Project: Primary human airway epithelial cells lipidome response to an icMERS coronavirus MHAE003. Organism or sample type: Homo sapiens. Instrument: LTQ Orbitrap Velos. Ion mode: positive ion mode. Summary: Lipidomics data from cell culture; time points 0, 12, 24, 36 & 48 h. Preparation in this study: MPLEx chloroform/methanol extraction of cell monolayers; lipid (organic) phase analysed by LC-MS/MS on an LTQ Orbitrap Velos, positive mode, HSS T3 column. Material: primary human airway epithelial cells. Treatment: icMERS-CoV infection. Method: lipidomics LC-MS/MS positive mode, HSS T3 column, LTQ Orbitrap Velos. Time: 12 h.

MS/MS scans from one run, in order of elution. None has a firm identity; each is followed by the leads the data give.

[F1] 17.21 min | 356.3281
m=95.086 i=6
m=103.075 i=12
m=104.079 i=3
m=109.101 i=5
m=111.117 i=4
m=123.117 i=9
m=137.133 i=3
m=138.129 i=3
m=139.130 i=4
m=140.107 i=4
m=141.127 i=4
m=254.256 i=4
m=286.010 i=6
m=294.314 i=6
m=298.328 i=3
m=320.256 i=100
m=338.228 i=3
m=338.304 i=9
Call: Fragments with one fitting formula: 123.117 C9H15+, 95.086 C7H11+.

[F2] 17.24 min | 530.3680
m=103.039 i=95 "C4H7O3+"
m=121.065 i=45 "C8H9O+"
m=133.086 i=52
m=165.091 i=41 "C10H13O2+"
m=209.117 i=18 "C12H17O3+"
m=247.205 i=18 "C17H27O+"
m=248.209 i=21
m=277.216 i=17 "C18H29O2+"
m=291.231 i=17 "C19H31O2+"
m=292.235 i=20
m=300.910 i=100
m=313.918 i=13
m=318.920 i=25
m=343.928 i=21
m=355.928 i=37
m=463.878 i=13
m=488.886 i=22
m=530.369 i=77 "C28H52NO8+ precursor"
Call: Best ion formula, uncertain: C28H52NO8+.

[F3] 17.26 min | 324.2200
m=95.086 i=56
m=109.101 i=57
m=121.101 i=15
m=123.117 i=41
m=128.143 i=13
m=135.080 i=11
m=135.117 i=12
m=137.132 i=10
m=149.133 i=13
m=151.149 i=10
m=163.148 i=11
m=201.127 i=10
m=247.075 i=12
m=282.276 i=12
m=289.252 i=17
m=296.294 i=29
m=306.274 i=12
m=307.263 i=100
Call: Fragments with one fitting formula: 163.148 C12H19+, 151.149 C11H19+, 149.133 C11H17+, 137.132 C10H17+, 135.117 C10H15+, 128.143 C8H18N+, 123.117 C9H15+, 121.101 C9H13+, 109.101 C8H13+, 95.086 C7H11+.

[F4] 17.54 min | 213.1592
m=95.086 i=4 "C7H11+"
m=96.081 i=11 "C6H10N+"
m=97.089 i=3
m=98.096 i=78 "C6H12N+"
m=99.081 i=3
m=100.112 i=4
m=112.112 i=46 "C7H14N+"
m=113.107 i=3
m=114.091 i=6 "C6H12NO+ loss of C5H9NO"
m=119.049 i=2
m=138.128 i=21 "C9H16N+ loss of C2H5NO2"
m=153.139 i=100 "C9H17N2+ loss of C2H4O2"
m=154.122 i=2
m=155.154 i=2
m=156.138 i=5 "C9H18NO+ loss of C2H3NO"
m=185.096 i=3
m=196.170 i=2
m=213.159 i=23 "C11H21N2O2+ precursor"
Call: Ion C11H21N2O2+, likely [M+H]+ of C11H20N2O2; structure open.

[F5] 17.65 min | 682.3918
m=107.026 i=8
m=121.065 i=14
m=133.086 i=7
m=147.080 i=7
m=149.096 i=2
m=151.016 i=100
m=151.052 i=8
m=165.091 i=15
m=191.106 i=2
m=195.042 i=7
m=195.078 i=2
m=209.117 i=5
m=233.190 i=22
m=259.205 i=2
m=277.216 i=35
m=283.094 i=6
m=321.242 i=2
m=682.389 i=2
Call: Ranked ion formulas (unconfirmed): C32H61NO12P+, score 0.15.

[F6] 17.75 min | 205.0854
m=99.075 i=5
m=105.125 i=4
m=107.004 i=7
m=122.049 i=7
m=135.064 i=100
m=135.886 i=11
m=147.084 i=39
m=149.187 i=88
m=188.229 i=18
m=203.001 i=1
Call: Ion formula C12H13O3+; adduct and structure open. A better scan would help confirm this. Some main peaks are unassigned, so the spectrum may be mixed.

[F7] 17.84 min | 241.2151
m=95.086 i=11 "C7H11+"
m=97.065 i=5 "C6H9O+"
m=97.101 i=8 "C7H13+"
m=107.085 i=4 "C8H11+"
m=109.101 i=10 "C8H13+"
m=111.117 i=5 "C8H15+"
m=121.101 i=7 "C9H13+"
m=123.117 i=6 "C9H15+"
m=125.096 i=4 "C8H13O+"
m=126.128 i=4
m=135.117 i=7
m=139.112 i=4 "C9H15O+"
m=140.143 i=6
m=149.133 i=6
m=181.169 i=12
m=205.195 i=10 "C15H25+ loss of 2 H2O"
m=223.205 i=31 "C15H27O+ loss of H2O"
m=241.216 i=100 "C15H29O2+ precursor"
Call: Ion C15H29O2+, likely [M+H]+ of C15H28O2; structure open.

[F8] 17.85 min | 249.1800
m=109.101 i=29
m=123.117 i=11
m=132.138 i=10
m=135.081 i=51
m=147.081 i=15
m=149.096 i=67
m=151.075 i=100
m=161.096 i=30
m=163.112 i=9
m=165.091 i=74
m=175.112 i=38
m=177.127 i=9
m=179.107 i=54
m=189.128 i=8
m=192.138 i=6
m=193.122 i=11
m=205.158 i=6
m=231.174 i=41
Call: Fragments with one fitting formula: 132.138 C7H18NO+.

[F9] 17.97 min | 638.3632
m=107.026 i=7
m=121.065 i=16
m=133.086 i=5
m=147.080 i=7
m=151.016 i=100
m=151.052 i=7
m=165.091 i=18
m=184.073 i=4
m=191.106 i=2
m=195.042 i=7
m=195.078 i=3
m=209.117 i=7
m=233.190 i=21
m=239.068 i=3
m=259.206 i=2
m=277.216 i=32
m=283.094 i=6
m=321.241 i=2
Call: Ranked ion formulas (unconfirmed): C30H57NO11P+, score 0.19.

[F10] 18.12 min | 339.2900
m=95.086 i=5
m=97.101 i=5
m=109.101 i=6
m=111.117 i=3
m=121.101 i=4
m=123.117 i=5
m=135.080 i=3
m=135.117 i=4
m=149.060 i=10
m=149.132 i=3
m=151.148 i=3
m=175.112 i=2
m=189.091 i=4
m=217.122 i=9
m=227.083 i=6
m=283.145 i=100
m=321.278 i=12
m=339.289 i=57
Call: Best ion formula, uncertain: C21H39O3+. Some main peaks are unassigned, so the spectrum may be mixed.

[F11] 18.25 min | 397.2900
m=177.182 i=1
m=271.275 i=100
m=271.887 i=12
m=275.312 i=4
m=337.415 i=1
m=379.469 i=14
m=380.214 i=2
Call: Ranked ion formulas (unconfirmed): C18H41N2O7+, score 0.09.

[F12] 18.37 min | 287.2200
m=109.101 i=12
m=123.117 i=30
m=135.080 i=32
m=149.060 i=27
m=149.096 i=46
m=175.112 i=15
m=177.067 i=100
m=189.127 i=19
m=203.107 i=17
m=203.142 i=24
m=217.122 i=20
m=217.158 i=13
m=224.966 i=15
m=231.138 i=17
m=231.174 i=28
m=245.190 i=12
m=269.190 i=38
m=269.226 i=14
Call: Fragments with one fitting formula: 123.117 C9H15+, 109.101 C8H13+.

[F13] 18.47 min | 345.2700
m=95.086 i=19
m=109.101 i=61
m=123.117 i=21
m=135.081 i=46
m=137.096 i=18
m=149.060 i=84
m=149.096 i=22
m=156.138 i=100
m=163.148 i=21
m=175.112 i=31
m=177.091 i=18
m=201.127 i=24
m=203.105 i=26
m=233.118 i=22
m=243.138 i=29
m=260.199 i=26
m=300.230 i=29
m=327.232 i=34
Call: Fragments with one fitting formula: 123.117 C9H15+, 109.101 C8H13+, 95.086 C7H11+.

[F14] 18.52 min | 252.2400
m=98.096 i=5 "C6H12N+"
m=99.092 i=1
m=113.107 i=3
m=138.128 i=11 "C9H16N+"
m=140.143 i=100 "C9H18N+"
m=153.138 i=44 "C9H17N2+ loss of C6H13N"
m=155.154 i=7 "C9H19N2+ loss of C6H11N"
m=180.174 i=19 "C12H22N+ loss of C3H8N2"
m=195.185 i=15 "C12H23N2+ loss of C3H7N"
m=235.220 i=1
Call: Ion C15H30N3+, likely [M+H]+ of C15H29N3; structure open.

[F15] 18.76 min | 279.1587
m=95.086 i=3
m=97.065 i=1
m=107.086 i=2
m=109.101 i=2
m=123.117 i=2
m=124.112 i=4
m=125.116 i=2
m=137.133 i=2
m=138.091 i=2
m=149.023 i=100 "C8H5O3+"
m=149.134 i=1
m=152.107 i=2
m=163.147 i=1
m=170.117 i=1
m=207.187 i=1
m=223.169 i=4 "C14H23O2+ loss of C2O2"
m=251.257 i=2
m=261.222 i=5
Call: Tentatively Dibutyl phthalate, CCCCOC(=O)c1ccccc1C(=O)OCCCC or a related isomer (C16H22O4, [M+H]+). Class: Benzene and substituted derivatives.
Chance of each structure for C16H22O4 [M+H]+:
Dibutyl phthalate, CCCCOC(=O)c1ccccc1C(=O)OCCCC, p=0.51
Diisobutyl phthalate, CC(C)COC(=O)c1ccccc1C(=O)OCC(C)C, p=0.07
MEHP, CCCCC(CC)COC(=O)c1ccccc1C(=O)O, p=0.05
not listed, p=0.37

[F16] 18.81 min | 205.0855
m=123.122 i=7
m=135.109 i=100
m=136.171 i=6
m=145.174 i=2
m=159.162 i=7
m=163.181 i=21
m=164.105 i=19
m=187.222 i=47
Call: Ion formula C12H13O3+; adduct and structure open. A better scan would help confirm this. Some main peaks are unassigned, so the spectrum may be mixed.

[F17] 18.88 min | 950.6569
m=117.091 i=1
m=133.086 i=11 "C6H13O3+"
m=177.112 i=2
m=255.231 i=100 "C16H31O2+"
m=363.171 i=2
m=364.176 i=2
Call: [M+NH4]+ of C46H92O18; probably CCCCCCCCCCCCCC(=O)OCCOCCOCCOCCOCCOCCOCCOCCOCCOCCOCCOCCOCCOCCOCCOCCO or a near isomer. Class: Fatty Acyls.
Chance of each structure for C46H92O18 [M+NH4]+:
CCCCCCCCCCCCCC(=O)OCCOCCOCCOCCOCCOCCOCCOCCOCCOCCOCCOCCOCCOCCOCCOCCO, p=0.72
not listed, p=0.28

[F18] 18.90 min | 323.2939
m=95.086 i=32 "C7H11+"
m=97.101 i=10 "C7H13+"
m=107.085 i=9 "C8H11+"
m=109.101 i=46 "C8H13+"
m=121.101 i=16 "C9H13+"
m=123.117 i=62 "C9H15+"
m=135.080 i=11 "C9H11O+"
m=135.116 i=12 "C10H15+"
m=137.132 i=16 "C10H17+"
m=149.096 i=11 "C10H13O+"
m=149.132 i=20 "C11H17+"
m=151.148 i=16 "C11H19+"
m=163.148 i=13 "C12H19+"
m=177.164 i=15 "C13H21+"
m=191.179 i=9 "C14H23+"
m=267.159 i=14
m=287.237 i=19
m=305.247 i=100
Call: Ion formula C21H39O2+; adduct and structure open.

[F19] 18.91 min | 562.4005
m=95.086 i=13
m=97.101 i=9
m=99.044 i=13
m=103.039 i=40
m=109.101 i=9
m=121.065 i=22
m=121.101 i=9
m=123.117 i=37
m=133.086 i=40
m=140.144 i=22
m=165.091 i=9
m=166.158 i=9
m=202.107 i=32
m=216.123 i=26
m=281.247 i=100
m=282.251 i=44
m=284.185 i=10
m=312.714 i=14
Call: Fragments with one fitting formula: 140.144 C9H18N+, 123.117 C9H15+, 121.101 C9H13+, 109.101 C8H13+, 103.039 C4H7O3+, 97.101 C7H13+, 95.086 C7H11+.

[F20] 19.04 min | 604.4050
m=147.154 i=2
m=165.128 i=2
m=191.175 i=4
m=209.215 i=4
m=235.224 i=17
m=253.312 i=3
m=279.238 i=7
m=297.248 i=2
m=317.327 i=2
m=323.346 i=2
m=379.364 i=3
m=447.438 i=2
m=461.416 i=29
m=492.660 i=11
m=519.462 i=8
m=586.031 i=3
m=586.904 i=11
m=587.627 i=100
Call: Best ion formula, uncertain: C31H58NO10+. A better scan would help confirm this. Some main peaks are unassigned, so the spectrum may be mixed.

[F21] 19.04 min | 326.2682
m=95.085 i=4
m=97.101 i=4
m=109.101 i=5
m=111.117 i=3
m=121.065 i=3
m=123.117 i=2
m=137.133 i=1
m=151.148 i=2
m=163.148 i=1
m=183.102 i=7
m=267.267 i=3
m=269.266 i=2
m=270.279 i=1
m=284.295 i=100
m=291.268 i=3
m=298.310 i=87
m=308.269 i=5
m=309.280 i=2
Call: Best ion formula, uncertain: C19H36NO3+. A better scan would help confirm this.

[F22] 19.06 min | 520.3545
m=104.107 i=7
m=146.982 i=1
m=184.073 i=12 "C5H15NO4P+"
m=307.109 i=11 "C16H20O4P+"
m=363.172 i=100 "C20H28O4P+"
m=407.300 i=1
m=419.234 i=50 "C24H36O4P+"
m=475.296 i=9 "C28H44O4P+ loss of C2H7N"
Call: Tentatively bis(2,4-ditert-butylphenyl) ethyl phosphate, CCOP(=O)(Oc1ccc(C(C)(C)C)cc1C(C)(C)C)Oc1ccc(C(C)(C)C)cc1C(C)(C)C (C30H47O4P, [M+NH4]+).
Chance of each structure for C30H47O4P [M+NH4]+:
bis(2,4-ditert-butylphenyl) ethyl phosphate, CCOP(=O)(Oc1ccc(C(C)(C)C)cc1C(C)(C)C)Oc1ccc(C(C)(C)C)cc1C(C)(C)C, p=0.63
not listed, p=0.37

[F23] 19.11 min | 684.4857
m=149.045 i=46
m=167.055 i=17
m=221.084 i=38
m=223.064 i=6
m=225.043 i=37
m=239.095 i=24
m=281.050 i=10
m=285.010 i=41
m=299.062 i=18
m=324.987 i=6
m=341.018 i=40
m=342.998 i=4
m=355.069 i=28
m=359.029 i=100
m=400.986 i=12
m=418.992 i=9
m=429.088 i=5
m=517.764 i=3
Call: Likely siloxane background ion.

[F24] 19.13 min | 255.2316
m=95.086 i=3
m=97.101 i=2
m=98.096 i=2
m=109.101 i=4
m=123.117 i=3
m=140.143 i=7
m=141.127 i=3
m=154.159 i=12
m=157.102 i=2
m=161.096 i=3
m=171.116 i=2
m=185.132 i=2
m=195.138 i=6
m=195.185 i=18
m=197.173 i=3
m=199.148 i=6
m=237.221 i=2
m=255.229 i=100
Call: Neutral losses: H2O to 237.221. Fragments with one fitting formula: 123.117 C9H15+, 109.101 C8H13+, 97.101 C7H13+, 95.086 C7H11+.

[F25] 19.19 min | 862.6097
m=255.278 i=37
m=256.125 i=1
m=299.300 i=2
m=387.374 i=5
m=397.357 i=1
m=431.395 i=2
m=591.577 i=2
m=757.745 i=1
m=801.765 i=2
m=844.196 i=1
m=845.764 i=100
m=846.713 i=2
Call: Best ion formula, uncertain: C42H88NO16+. A better scan would help confirm this. Some main peaks are unassigned, so the spectrum may be mixed.
